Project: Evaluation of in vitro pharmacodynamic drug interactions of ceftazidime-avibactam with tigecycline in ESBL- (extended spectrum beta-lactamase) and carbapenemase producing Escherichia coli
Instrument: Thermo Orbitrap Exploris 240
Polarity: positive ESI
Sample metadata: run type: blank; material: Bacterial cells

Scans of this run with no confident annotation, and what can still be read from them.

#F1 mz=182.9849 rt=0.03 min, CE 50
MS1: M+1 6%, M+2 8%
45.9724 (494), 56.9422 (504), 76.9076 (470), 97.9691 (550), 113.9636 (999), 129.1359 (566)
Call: Reads as inorganic or metal-containing ion.

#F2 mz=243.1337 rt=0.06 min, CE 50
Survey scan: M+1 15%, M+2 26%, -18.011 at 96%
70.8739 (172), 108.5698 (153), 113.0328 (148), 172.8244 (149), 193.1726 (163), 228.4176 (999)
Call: Ion formula probably C11H19N2O4+. This scan alone may not settle the call. Some main peaks are unassigned, so the spectrum may be mixed.

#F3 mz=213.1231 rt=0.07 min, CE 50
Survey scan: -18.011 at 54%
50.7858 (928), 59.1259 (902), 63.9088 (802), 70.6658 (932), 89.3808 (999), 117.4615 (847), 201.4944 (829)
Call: Ion formula C10H17N2O3+; adduct and structure open. This ion alone may not settle the call. Some main peaks are unassigned, so the spectrum may be mixed.

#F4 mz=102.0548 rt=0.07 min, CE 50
41.0383 (262, C3H5+ (CH3NO2 lost)), 43.0542 (418, C3H7+ (CHNO2 lost)), 56.0495 (842, C3H6N+ (CH2O2 lost)), 60.0808 (999), 74.0598 (213, C3H8NO+ (CO lost))
Call: Ion formula C4H8NO2+; adduct and structure open. Possibly formed in the source. The spectrum may be mixed.

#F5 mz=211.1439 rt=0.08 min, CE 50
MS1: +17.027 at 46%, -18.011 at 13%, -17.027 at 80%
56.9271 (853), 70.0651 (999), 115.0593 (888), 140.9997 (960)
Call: Ion formula C11H19N2O2+; adduct and structure open. Some main peaks are unassigned, so the spectrum may be mixed.

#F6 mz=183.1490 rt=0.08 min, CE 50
41.5222 (789), 72.0808 (999, C4H10N+)
Call: C10H19N2O+; most likely C10H18N2O as [M+H]+. No structure assigned. This scan alone may not settle the call. The spectrum may be mixed.

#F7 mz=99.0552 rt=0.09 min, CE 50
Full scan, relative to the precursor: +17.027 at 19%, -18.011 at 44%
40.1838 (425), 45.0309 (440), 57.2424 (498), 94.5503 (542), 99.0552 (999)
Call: Ion formula probably C4H7N2O+. Possibly formed in the source. Some main peaks are unassigned, so the spectrum may be mixed.

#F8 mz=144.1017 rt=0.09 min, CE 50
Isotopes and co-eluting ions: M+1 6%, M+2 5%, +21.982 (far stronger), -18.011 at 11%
43.5000 (818), 45.1184 (774), 98.0602 (904, C5H8NO+ (C2H6O lost)), 98.0967 (999, C6H12N+ (CH2O2 lost))
Call: Ion formula C7H14NO2+; adduct and structure open. Likely class: Carboxylic acids and derivatives. This scan alone may not settle the call.

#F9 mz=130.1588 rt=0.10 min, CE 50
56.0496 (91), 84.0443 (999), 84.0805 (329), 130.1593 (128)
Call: Ion formula probably C8H20N+. Some main peaks are unassigned, so the spectrum may be mixed. The spectrum may be mixed.

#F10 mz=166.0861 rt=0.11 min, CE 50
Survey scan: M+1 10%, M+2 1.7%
41.8473 (43), 42.6561 (44), 65.6714 (45), 103.0543 (172, C8H7+ (CH5NO2 lost)), 110.1378 (52), 117.6341 (54), 120.0807 (999, C8H10N+ (CH2O2 lost)), 134.2716 (44)
Call: C9H12NO2+; most likely C9H11NO2 as [M+H]+. No structure assigned.
Candidates for C9H11NO2 [M+H]+, with the chance of each: Phenylalanine, NC(Cc1ccccc1)C(=O)O (0.26); not listed (0.74)

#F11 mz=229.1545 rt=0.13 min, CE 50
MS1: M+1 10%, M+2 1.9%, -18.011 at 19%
54.0218 (56), 70.0650 (999, C4H8N+), 132.3391 (60), 140.8434 (56)
Call: Ion formula probably C11H21N2O3+.

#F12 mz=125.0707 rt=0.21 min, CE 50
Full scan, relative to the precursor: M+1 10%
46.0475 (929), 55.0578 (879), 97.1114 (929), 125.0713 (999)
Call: Ion formula probably C6H9N2O+. Possibly formed in the source. Some main peaks are unassigned, so the spectrum may be mixed.

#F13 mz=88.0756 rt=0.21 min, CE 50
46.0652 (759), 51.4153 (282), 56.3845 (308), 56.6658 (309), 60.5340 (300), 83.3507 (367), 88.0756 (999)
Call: Ion formula C4H10NO+; adduct and structure open. This ion alone may not settle the call. The spectrum may be mixed.

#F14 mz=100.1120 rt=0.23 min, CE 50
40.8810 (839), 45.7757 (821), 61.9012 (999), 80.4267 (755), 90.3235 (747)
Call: Ion formula C6H14N+; adduct and structure open. This scan alone may not settle the call. Some main peaks are unassigned, so the spectrum may be mixed. The spectrum may be mixed.

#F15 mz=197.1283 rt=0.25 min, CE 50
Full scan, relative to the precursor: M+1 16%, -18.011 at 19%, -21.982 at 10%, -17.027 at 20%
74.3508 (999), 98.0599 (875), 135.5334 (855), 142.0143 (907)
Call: Ion formula C10H17N2O2+; adduct and structure open. This scan alone may not settle the call. Some main peaks are unassigned, so the spectrum may be mixed.
